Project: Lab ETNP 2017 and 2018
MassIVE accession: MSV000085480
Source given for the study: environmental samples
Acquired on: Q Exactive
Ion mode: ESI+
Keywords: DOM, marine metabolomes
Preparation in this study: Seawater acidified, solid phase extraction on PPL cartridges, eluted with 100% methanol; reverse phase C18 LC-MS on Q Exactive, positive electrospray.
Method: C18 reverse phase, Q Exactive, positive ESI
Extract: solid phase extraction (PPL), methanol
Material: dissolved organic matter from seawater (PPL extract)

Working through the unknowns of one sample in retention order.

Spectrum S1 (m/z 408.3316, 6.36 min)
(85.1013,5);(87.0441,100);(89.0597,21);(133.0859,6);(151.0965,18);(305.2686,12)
Likely formula C21H42O6 ([M+NH4]+, ion C21H46NO6+). Confidence 0.88.
Peak assignments: m/z 305.2686 C17H37O4+; m/z 151.0965 C6H15O4+; m/z 87.0441 C4H7O2+; m/z 85.1013 C6H13+
Structure candidates for C21H42O6 [M+NH4]+, most likely first: 4-[2-[2-(2-undecoxyethoxy)ethoxy]ethoxy]butanoic acid, CCCCCCCCCCCOCCOCCOCCOCCCC(=O)O, p=0.41; other, p=0.59

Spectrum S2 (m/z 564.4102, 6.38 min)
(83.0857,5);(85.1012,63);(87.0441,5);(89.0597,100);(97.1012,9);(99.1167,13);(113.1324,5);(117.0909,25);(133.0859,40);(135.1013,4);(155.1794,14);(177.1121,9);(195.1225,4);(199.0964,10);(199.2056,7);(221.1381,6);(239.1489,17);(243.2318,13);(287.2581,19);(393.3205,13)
Tentative formulas, best first: C29H58NO9+, score 0.80. Under C29H58NO9+: peaks explained: 393.3205 C21H45O6+, 287.2581 C17H35O3+, 243.2318 C15H31O2+, 239.1489 C10H23O6+, 221.1381 C10H21O5+, 199.2056 C13H27O+, 199.0964 C10H15O4+, 195.1225 C8H19O5+, 177.1121 C8H17O4+, 155.1794 C11H23+, 135.1013 C6H15O3+, 133.0859 C6H13O3+, 117.0909 C6H13O2+, 113.1324 C8H17+, 99.1167 C7H15+, 97.1012 C7H13+, 89.0597 C4H9O2+, 87.0441 C4H7O2+, 85.1012 C6H13+, 83.0857 C6H11+.

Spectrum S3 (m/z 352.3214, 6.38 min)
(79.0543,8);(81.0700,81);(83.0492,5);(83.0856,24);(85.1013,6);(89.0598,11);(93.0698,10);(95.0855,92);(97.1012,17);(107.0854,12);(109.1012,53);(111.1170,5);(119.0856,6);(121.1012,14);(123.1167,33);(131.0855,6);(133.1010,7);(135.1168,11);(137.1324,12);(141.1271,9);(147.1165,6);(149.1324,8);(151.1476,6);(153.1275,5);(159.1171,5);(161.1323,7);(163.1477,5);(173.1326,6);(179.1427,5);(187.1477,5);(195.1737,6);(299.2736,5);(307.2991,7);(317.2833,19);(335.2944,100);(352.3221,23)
A weak lead: FA 22:3, C22H38O2, [M+NH4]+. Confidence 0.55.
Peak assignments: m/z 352.3221 C22H42NO2+ precursor; m/z 335.2944 C22H39O2+ loss of NH3; m/z 317.2833 C22H37O+ loss of H2O + NH3; m/z 307.2991 C21H39O+ loss of CH3NO; m/z 299.2736 C22H35+ loss of 2 H2O + NH3; m/z 195.1737 C13H23O+; m/z 187.1477 C14H19+; m/z 179.1427 C12H19O+; m/z 173.1326 C13H17+; m/z 163.1477 C12H19+; m/z 161.1323 C12H17+; m/z 159.1171 C12H15+; m/z 153.1275 C10H17O+; m/z 151.1476 C11H19+; m/z 149.1324 C11H17+; m/z 147.1165 C11H15+; m/z 141.1271 C9H17O+; m/z 137.1324 C10H17+; m/z 135.1168 C10H15+; m/z 133.1010 C10H13+; m/z 131.0855 C10H11+; m/z 123.1167 C9H15+; m/z 121.1012 C9H13+; m/z 119.0856 C9H11+; m/z 111.1170 C8H15+; m/z 109.1012 C8H13+; m/z 107.0854 C8H11+; m/z 97.1012 C7H13+; m/z 95.0855 C7H11+; m/z 93.0698 C7H9+; m/z 85.1013 C6H13+; m/z 83.0856 C6H11+; m/z 83.0492 C5H7O+; m/z 81.0700 C6H9+; m/z 79.0543 C6H7+

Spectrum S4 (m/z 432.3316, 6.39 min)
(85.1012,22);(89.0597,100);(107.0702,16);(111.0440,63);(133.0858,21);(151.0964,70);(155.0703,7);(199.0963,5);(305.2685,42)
Best ion formula, uncertain: C21H47NNaO6+. This ion alone may not settle the call. Confidence 0.75.
Peak assignments: m/z 305.2685 C17H37O4+; m/z 155.0703 C8H11O3+; m/z 151.0964 C6H15O4+; m/z 111.0440 C6H7O2+; m/z 107.0702 C4H11O3+; m/z 85.1012 C6H13+

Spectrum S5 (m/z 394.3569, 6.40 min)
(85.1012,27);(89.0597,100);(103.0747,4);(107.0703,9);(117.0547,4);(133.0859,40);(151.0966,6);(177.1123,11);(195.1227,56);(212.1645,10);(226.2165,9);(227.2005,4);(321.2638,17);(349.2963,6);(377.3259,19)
Low-mass fragments fit 151.0966 C6H15O4+, 133.0859 C6H13O3+, 107.0703 C4H11O3+, 89.0597 C4H9O2+, 85.1012 C6H13+. Commonly read as 133.0859 (polyethylene glycol unit), 89.0597 (polyethylene glycol unit), though other structures fit.

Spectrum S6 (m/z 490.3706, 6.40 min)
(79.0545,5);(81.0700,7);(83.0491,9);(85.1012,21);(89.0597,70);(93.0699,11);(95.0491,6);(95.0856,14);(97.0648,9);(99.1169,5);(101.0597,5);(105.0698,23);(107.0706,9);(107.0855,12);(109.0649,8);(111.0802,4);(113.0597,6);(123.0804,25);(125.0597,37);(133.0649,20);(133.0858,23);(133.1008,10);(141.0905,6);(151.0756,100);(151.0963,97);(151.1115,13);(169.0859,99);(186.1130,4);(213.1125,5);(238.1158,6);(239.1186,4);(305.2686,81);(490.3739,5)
Low-mass fragments fit 151.1115 C10H15O+, 151.0756 C9H11O2+, 133.1008 C10H13+, 133.0858 C6H13O3+, 125.0597 C7H9O2+, 123.0804 C8H11O+, 113.0597 C6H9O2+, 109.0649 C7H9O+, 107.0855 C8H11+, 107.0706 C4H11O3+, 105.0698 C8H9+, 101.0597 C5H9O2+, 99.1169 C7H15+, 97.0648 C6H9O+, 95.0856 C7H11+, 95.0491 C6H7O+, 93.0699 C7H9+, 89.0597 C4H9O2+, 85.1012 C6H13+, 83.0491 C5H7O+, 81.0700 C6H9+. Commonly read as 133.0858 (polyethylene glycol unit), 89.0597 (polyethylene glycol unit), though other structures fit.

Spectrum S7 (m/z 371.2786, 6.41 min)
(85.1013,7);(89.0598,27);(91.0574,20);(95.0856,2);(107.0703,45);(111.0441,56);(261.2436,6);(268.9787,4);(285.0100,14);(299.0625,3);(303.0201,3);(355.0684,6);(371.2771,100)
Best ion formula, uncertain: C19H40NaO5+. This ion alone may not settle the call. Confidence 0.66.
Peak assignments: m/z 371.2771 C19H40NaO5+ precursor; m/z 261.2436 C15H33O3+; m/z 111.0441 C6H7O2+; m/z 107.0703 C4H11O3+; m/z 95.0856 C7H11+; m/z 85.1013 C6H13+

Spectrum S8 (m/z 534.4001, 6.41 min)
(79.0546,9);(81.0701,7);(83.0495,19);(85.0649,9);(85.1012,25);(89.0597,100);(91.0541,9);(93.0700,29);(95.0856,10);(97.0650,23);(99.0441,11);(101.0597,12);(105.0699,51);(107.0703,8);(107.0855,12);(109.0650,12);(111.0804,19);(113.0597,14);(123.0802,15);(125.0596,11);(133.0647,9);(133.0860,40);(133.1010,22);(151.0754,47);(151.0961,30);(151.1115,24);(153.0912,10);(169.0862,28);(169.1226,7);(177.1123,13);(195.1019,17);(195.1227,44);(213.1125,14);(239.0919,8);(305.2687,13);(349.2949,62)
Best ion formula, uncertain: C28H56NO8+. Confidence 0.61.
Peak assignments: m/z 349.2949 C19H41O5+; m/z 305.2687 C17H37O4+; m/z 239.0919 C12H15O5+; m/z 213.1125 C11H17O4+; m/z 195.1227 C8H19O5+; m/z 195.1019 C11H15O3+; m/z 169.1226 C10H17O2+; m/z 169.0862 C9H13O3+; m/z 153.0912 C9H13O2+; m/z 151.1115 C10H15O+; m/z 151.0961 C6H15O4+; m/z 151.0754 C9H11O2+; m/z 133.1010 C10H13+; m/z 133.0647 C9H9O+; m/z 125.0596 C7H9O2+; m/z 123.0802 C8H11O+; m/z 113.0597 C6H9O2+; m/z 111.0804 C7H11O+; m/z 109.0650 C7H9O+; m/z 107.0855 C8H11+; m/z 107.0703 C4H11O3+; m/z 105.0699 C8H9+; m/z 101.0597 C5H9O2+; m/z 99.0441 C5H7O2+; m/z 97.0650 C6H9O+; m/z 95.0856 C7H11+; m/z 93.0700 C7H9+; m/z 91.0541 C7H7+; m/z 85.1012 C6H13+; m/z 85.0649 C5H9O+; m/z 83.0495 C5H7O+; m/z 81.0701 C6H9+; m/z 79.0546 C6H7+

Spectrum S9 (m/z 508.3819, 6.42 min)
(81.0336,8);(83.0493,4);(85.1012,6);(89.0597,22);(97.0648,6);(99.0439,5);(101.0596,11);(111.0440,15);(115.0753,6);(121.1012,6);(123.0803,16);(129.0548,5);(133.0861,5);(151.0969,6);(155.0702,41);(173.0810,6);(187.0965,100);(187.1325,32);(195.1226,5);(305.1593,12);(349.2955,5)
Low-mass fragments fit 173.0810 C8H13O4+, 155.0702 C8H11O3+, 133.0861 C6H13O3+, 123.0803 C8H11O+, 121.1012 C9H13+, 115.0753 C6H11O2+, 111.0440 C6H7O2+, 101.0596 C5H9O2+, 99.0439 C5H7O2+, 97.0648 C6H9O+, 89.0597 C4H9O2+, 85.1012 C6H13+, 81.0336 C5H5O+. Commonly read as 89.0597 (polyethylene glycol unit), though other structures fit.

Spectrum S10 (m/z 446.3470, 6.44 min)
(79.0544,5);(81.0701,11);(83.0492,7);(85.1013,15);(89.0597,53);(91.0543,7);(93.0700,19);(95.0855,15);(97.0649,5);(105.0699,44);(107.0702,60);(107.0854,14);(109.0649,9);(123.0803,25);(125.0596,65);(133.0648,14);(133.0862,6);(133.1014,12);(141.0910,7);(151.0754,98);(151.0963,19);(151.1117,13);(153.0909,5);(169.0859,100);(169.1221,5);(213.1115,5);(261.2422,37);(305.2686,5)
Best ion formula, uncertain: C24H48NO6+. Confidence 0.69.
Peak assignments: m/z 305.2686 C17H37O4+; m/z 261.2422 C15H33O3+; m/z 213.1115 C11H17O4+; m/z 169.1221 C10H17O2+; m/z 169.0859 C9H13O3+; m/z 153.0909 C9H13O2+; m/z 151.1117 C10H15O+; m/z 151.0963 C6H15O4+; m/z 151.0754 C9H11O2+; m/z 141.0910 C8H13O2+; m/z 133.1014 C10H13+; m/z 133.0648 C9H9O+; m/z 125.0596 C7H9O2+; m/z 123.0803 C8H11O+; m/z 109.0649 C7H9O+; m/z 107.0854 C8H11+; m/z 107.0702 C4H11O3+; m/z 105.0699 C8H9+; m/z 97.0649 C6H9O+; m/z 95.0855 C7H11+; m/z 93.0700 C7H9+; m/z 91.0543 C7H7+; m/z 85.1013 C6H13+; m/z 83.0492 C5H7O+; m/z 81.0701 C6H9+; m/z 79.0544 C6H7+
Structure candidates for C24H44O6 [M+NH4]+, most likely first: Stearolac, CCCCCCCCCCCCCCCCCC(=O)OC(C)C(=O)OC(C)C(=O)O, p=0.23; Sorbitan monooleate, CCCCCCCCC=CCCCCCCCC(=O)OCC(O)C1OCC(O)C1O, p=0.08; other, p=0.69

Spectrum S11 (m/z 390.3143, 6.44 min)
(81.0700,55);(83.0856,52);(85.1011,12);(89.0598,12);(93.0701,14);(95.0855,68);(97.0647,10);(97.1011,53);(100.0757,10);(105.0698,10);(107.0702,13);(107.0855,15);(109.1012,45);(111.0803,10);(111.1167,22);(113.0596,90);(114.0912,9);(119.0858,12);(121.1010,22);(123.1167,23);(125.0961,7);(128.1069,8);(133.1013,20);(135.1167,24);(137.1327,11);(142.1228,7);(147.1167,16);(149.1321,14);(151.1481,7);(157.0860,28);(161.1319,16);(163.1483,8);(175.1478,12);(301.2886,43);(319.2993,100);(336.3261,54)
Low-mass fragments fit 163.1483 C12H19+, 161.1319 C12H17+, 157.0860 C8H13O3+, 151.1481 C11H19+, 149.1321 C11H17+, 147.1167 C11H15+, 142.1228 C8H16NO+, 137.1327 C10H17+, 135.1167 C10H15+, 133.1013 C10H13+, 128.1069 C7H14NO+, 125.0961 C8H13O+, 123.1167 C9H15+, 121.1010 C9H13+, 119.0858 C9H11+, 114.0912 C6H12NO+, 113.0596 C6H9O2+, 111.1167 C8H15+, 111.0803 C7H11O+, 109.1012 C8H13+, 107.0855 C8H11+, 107.0702 C4H11O3+, 105.0698 C8H9+, 100.0757 C5H10NO+, 97.1011 C7H13+, 97.0647 C6H9O+, 95.0855 C7H11+, 93.0701 C7H9+, 89.0598 C4H9O2+, 85.1011 C6H13+, 83.0856 C6H11+, 81.0700 C6H9+.

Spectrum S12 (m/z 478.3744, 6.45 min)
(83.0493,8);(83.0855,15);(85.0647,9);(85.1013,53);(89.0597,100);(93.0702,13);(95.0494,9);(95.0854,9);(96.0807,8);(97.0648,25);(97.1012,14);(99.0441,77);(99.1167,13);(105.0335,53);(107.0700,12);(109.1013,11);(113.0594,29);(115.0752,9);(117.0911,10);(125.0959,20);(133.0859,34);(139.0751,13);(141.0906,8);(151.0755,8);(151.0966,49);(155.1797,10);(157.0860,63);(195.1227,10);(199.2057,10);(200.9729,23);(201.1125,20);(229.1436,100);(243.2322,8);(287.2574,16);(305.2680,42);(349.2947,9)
Tentative formulas, best first: C25H52NO7+, score 0.69. Under C25H52NO7+: peaks explained: 349.2947 C19H41O5+, 305.2680 C17H37O4+, 287.2574 C17H35O3+, 243.2322 C15H31O2+, 229.1436 C12H21O4+, 201.1125 C10H17O4+, 199.2057 C13H27O+, 195.1227 C8H19O5+, 157.0860 C8H13O3+, 155.1797 C11H23+, 151.0966 C6H15O4+, 151.0755 C9H11O2+, 141.0906 C8H13O2+, 139.0751 C8H11O2+, 125.0959 C8H13O+, 117.0911 C6H13O2+, 115.0752 C6H11O2+, 113.0594 C6H9O2+, 109.1013 C8H13+, 107.0700 C4H11O3+, 105.0335 C7H5O+, 99.1167 C7H15+, 99.0441 C5H7O2+, 97.1012 C7H13+, 97.0648 C6H9O+, 95.0854 C7H11+, 95.0494 C6H7O+, 93.0702 C7H9+, 85.1013 C6H13+, 85.0647 C5H9O+, 83.0855 C6H11+, 83.0493 C5H7O+.

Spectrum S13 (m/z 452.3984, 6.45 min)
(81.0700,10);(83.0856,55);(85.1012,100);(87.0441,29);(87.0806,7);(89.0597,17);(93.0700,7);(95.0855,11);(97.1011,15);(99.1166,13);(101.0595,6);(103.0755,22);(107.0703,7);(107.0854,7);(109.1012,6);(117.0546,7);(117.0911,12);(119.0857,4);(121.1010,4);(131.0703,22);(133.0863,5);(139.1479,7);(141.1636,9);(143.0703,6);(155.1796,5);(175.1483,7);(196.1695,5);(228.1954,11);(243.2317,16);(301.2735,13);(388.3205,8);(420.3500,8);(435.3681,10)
Low-mass fragments fit 155.1796 C11H23+, 143.0703 C7H11O3+, 141.1636 C10H21+, 139.1479 C10H19+, 131.0703 C6H11O3+, 117.0911 C6H13O2+, 117.0546 C5H9O3+, 109.1012 C8H13+, 107.0854 C8H11+, 107.0703 C4H11O3+, 103.0755 C5H11O2+, 101.0595 C5H9O2+, 99.1166 C7H15+, 97.1011 C7H13+, 95.0855 C7H11+, 93.0700 C7H9+, 89.0597 C4H9O2+, 87.0806 C5H11O+, 87.0441 C4H7O2+, 85.1012 C6H13+, 83.0856 C6H11+, 81.0700 C6H9+. Commonly read as 89.0597 (polyethylene glycol unit), though other structures fit. Tentative formulas, best first: C30H50N3+, score 0.29.

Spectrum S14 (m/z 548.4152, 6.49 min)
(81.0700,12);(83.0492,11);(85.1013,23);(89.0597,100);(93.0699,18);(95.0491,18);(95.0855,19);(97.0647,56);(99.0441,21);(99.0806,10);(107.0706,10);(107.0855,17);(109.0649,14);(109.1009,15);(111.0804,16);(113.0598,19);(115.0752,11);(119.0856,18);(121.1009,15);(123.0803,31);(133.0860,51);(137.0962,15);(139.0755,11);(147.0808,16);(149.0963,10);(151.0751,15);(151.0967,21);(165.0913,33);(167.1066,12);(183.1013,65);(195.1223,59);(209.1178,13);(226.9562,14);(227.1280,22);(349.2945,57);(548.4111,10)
Best ion formula, uncertain: C29H58NO8+. Confidence 0.56.
Peak assignments: m/z 548.4111 C29H58NO8+ precursor; m/z 349.2945 C19H41O5+; m/z 227.1280 C12H19O4+; m/z 209.1178 C12H17O3+; m/z 195.1223 C8H19O5+; m/z 183.1013 C10H15O3+; m/z 167.1066 C10H15O2+; m/z 165.0913 C10H13O2+; m/z 151.0967 C6H15O4+; m/z 151.0751 C9H11O2+; m/z 149.0963 C10H13O+; m/z 147.0808 C10H11O+; m/z 139.0755 C8H11O2+; m/z 137.0962 C9H13O+; m/z 123.0803 C8H11O+; m/z 121.1009 C9H13+; m/z 119.0856 C9H11+; m/z 115.0752 C6H11O2+; m/z 113.0598 C6H9O2+; m/z 111.0804 C7H11O+; m/z 109.1009 C8H13+; m/z 109.0649 C7H9O+; m/z 107.0855 C8H11+; m/z 107.0706 C4H11O3+; m/z 99.0806 C6H11O+; m/z 99.0441 C5H7O2+; m/z 97.0647 C6H9O+; m/z 95.0855 C7H11+; m/z 95.0491 C6H7O+; m/z 93.0699 C7H9+; m/z 85.1013 C6H13+; m/z 83.0492 C5H7O+; m/z 81.0700 C6H9+

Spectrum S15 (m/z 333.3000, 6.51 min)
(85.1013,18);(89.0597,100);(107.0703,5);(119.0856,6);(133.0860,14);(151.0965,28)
[M+H]+ of C19H40O4; a weak lead is 2-[2-(2-tridecoxyethoxy)ethoxy]ethanol, CCCCCCCCCCCCCOCCOCCOCCO or something close to it. Confidence 0.61.
Peak assignments: m/z 151.0965 C6H15O4+; m/z 119.0856 C9H11+; m/z 107.0703 C4H11O3+; m/z 85.1013 C6H13+
Structure candidates for C19H40O4 [M+H]+, most likely first: 2-[2-(2-tridecoxyethoxy)ethoxy]ethanol, CCCCCCCCCCCCCOCCOCCOCCO, p=0.61; 2-[2-[2-(11-methyldodecoxy)ethoxy]ethoxy]ethanol, CC(C)CCCCCCCCCCOCCOCCOCCO, p=0.04; other, p=0.35

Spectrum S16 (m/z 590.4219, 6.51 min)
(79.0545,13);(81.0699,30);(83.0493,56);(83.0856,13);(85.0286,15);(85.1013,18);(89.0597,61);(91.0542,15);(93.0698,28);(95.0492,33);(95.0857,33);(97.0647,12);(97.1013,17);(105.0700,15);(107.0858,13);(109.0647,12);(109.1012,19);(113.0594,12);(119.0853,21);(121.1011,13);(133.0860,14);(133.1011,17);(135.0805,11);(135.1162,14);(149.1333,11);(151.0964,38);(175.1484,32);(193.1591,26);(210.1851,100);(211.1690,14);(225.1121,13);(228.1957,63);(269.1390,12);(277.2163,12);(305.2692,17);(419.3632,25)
Low-mass fragments fit 135.1162 C10H15+, 135.0805 C9H11O+, 133.1011 C10H13+, 133.0860 C6H13O3+, 121.1011 C9H13+, 119.0853 C9H11+, 109.1012 C8H13+, 109.0647 C7H9O+, 107.0858 C8H11+, 105.0700 C8H9+, 97.1013 C7H13+, 97.0647 C6H9O+, 95.0857 C7H11+, 95.0492 C6H7O+, 93.0698 C7H9+, 91.0542 C7H7+, 89.0597 C4H9O2+, 85.1013 C6H13+, 85.0286 C4H5O2+, 83.0856 C6H11+, 83.0493 C5H7O+, 81.0699 C6H9+, 79.0545 C6H7+. Commonly read as 91.0542 (benzyl or tropylium), 89.0597 (polyethylene glycol unit), though other structures fit.
